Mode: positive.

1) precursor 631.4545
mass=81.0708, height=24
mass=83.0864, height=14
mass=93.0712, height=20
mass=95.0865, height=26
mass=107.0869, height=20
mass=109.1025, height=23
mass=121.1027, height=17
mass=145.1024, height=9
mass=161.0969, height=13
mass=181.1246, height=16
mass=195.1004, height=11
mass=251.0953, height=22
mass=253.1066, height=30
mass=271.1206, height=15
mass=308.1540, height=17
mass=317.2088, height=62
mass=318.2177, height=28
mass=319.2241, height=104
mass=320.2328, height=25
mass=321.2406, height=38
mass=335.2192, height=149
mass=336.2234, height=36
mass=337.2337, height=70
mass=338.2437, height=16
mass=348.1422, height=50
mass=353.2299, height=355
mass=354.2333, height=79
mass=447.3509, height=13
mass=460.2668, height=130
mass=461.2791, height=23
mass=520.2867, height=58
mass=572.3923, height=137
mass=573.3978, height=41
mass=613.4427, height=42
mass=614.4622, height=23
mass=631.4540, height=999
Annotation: C36H64NaO7+; most likely C36H64O7 as [M+Na]+. No structure assigned. This scan alone may not settle the call. tR 5.7 min.
Peak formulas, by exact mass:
m/z 81.0708 C6H9+
m/z 83.0864 C6H11+
m/z 95.0865 C7H11+
m/z 253.1066 C13H17O5+
m/z 317.2088 C18H30NaO3+
m/z 319.2241 C18H32NaO3+
m/z 321.2406 C18H34NaO3+
m/z 335.2192 C18H32NaO4+
m/z 337.2337 C18H34NaO4+
m/z 353.2299 C18H34NaO5+
m/z 613.4427 C36H62NaO6+
m/z 631.4540 C36H64NaO7+ (precursor)

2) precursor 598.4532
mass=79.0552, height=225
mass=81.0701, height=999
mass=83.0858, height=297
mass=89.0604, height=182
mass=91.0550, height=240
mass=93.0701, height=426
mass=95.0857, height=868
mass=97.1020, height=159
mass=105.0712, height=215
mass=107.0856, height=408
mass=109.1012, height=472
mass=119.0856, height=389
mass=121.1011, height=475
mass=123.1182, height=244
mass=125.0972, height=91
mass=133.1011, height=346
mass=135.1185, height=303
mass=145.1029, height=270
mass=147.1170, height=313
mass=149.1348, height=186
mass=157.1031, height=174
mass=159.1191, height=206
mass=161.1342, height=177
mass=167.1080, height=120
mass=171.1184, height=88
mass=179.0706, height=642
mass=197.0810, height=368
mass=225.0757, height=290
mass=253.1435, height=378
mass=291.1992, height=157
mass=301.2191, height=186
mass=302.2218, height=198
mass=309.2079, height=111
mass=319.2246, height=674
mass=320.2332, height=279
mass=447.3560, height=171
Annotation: Ion formula probably C36H62NaO5+. The selected precursor is its M+1 isotope peak. tR 6.1 min.

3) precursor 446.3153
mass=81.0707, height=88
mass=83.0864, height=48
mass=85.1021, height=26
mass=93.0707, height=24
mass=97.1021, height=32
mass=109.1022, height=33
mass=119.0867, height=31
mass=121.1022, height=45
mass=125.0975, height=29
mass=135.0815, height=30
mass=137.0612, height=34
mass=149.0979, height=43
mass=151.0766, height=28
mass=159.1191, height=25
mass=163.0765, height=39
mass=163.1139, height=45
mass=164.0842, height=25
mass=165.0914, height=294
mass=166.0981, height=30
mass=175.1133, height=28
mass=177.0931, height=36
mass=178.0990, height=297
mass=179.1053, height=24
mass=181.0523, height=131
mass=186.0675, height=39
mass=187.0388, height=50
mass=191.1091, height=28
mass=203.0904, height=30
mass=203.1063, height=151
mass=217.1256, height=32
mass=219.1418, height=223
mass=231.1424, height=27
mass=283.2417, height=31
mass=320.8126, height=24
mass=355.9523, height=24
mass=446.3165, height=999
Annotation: Fragments with one fitting formula: 121.1022 C9H13+, 109.1022 C8H13+, 97.1021 C7H13+, 93.0707 C7H9+, 85.1021 C6H13+, 83.0864 C6H11+, 81.0707 C6H9+. tR 6.2 min.

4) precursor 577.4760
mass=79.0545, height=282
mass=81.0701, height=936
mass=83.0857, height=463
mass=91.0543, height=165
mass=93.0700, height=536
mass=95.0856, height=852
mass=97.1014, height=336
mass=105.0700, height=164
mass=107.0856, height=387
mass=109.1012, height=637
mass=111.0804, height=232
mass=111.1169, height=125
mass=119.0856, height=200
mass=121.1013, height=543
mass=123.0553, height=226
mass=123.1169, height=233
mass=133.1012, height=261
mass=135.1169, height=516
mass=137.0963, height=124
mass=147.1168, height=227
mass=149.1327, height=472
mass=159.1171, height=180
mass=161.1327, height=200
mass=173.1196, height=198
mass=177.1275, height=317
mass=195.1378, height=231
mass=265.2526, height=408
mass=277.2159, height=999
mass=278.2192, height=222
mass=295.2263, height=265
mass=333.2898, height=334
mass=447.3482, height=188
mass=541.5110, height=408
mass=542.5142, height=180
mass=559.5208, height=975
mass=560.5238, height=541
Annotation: Fragments with one fitting formula: 161.1327 C12H17+, 159.1171 C12H15+, 149.1327 C11H17+, 147.1168 C11H15+, 137.0963 C9H13O+, 135.1169 C10H15+, 133.1012 C10H13+, 123.1169 C9H15+, 121.1013 C9H13+, 119.0856 C9H11+, 111.1169 C8H15+, 109.1012 C8H13+, 107.0856 C8H11+, 105.0700 C8H9+, 97.1014 C7H13+, 95.0856 C7H11+, 93.0700 C7H9+, 91.0543 C7H7+, 83.0857 C6H11+, 81.0701 C6H9+, 79.0545 C6H7+. Commonly read as 91.0543 (benzyl or tropylium), though other structures fit. tR 6.2 min.

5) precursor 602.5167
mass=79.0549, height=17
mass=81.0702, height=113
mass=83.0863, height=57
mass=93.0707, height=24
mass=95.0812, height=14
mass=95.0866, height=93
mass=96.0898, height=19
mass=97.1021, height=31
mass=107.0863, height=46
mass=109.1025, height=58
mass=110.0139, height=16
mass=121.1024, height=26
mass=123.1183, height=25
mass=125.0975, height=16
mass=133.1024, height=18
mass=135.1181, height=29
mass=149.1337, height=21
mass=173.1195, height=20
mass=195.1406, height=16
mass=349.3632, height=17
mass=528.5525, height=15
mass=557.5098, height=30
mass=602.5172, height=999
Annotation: Fragments with one fitting formula: 107.0863 C8H11+, 97.1021 C7H13+, 93.0707 C7H9+, 83.0863 C6H11+, 81.0702 C6H9+, 79.0549 C6H7+. tR 6.8 min.

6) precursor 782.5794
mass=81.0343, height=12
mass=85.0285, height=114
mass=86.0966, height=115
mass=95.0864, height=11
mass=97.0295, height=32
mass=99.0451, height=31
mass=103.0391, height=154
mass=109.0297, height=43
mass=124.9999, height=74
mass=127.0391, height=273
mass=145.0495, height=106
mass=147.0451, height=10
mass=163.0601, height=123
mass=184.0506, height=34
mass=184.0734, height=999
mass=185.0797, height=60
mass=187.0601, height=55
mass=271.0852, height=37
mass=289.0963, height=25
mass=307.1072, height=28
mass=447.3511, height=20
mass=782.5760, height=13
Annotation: Fragments with one fitting formula: 103.0391 C4H7O3+, 86.0966 C5H12N+, 85.0285 C4H5O2+. tR 4.5 min.

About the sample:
Sample origin: Zea mays with Bacillus subtilis
Instrument: Q-Exactive
Preparation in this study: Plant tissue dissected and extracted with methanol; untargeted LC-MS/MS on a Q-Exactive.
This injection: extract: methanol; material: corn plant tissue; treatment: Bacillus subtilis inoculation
Data set: Corn-Bacillus Interaction V
Repository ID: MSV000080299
